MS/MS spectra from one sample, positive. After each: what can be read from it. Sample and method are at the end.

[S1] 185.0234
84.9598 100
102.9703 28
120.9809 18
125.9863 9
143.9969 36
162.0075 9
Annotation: Likely calcium adduct ion: CaC5H9N2O3+. Confidence 0.93. tR 1.7 min.

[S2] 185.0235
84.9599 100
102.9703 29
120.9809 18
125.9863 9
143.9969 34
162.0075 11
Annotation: Likely calcium adduct ion: CaC5H9N2O3+. Confidence 0.93. tR 2.4 min.

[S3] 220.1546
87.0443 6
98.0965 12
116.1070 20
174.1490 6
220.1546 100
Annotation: C10H22NO4+; most likely C10H21NO4 as [M+H]+. No structure assigned. Confidence 0.88. tR 3.1 min.
Peak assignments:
  220.1546 C10H22NO4+ (precursor)
  174.1490 C9H20NO2+
  116.1070 C6H14NO+
  98.0965 C6H12N+
  87.0443 C4H7O2+
Candidates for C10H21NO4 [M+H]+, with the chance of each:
  2-[bis(2-hydroxypropyl)amino]-2-methylpropanoic acid, CC(O)CN(CC(C)O)C(C)(C)C(=O)O: 14%
  4-[bis(2-hydroxypropyl)amino]butanoic acid, CC(O)CN(CCCC(=O)O)CC(C)O: 8%
  Miglustat, CCCCN1CC(O)C(O)C(O)C1CO: 3%
  not listed: 75%

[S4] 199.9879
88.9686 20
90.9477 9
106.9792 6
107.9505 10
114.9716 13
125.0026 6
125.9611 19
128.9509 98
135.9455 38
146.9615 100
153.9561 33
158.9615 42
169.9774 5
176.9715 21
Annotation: Reads as inorganic or metal-containing ion. Confidence 0.80. tR 3.1 min.

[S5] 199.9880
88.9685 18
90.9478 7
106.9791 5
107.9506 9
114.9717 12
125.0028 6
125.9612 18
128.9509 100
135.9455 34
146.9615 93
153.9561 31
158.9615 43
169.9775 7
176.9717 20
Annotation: Reads as inorganic or metal-containing ion. Confidence 0.80. tR 4.3 min.

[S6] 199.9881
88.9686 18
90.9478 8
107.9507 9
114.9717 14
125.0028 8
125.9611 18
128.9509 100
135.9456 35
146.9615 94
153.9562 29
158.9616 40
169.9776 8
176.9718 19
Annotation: Reads as inorganic or metal-containing ion. Confidence 0.80. tR 4.7 min.

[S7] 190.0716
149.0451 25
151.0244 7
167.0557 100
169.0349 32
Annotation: Reads as siloxane background ion. Confidence 0.95. tR 4.7 min.

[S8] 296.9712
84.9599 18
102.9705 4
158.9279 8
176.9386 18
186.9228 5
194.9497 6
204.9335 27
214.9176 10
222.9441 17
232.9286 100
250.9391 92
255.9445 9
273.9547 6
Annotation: Reads as inorganic or metal-containing ion. Confidence 0.80. tR 5.0 min.

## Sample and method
Acquired on: Q Exactive
Sample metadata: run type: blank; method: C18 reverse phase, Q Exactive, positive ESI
Dataset: Lab ETNP 2017 and 2018
Tags: DOM, marine metabolomes
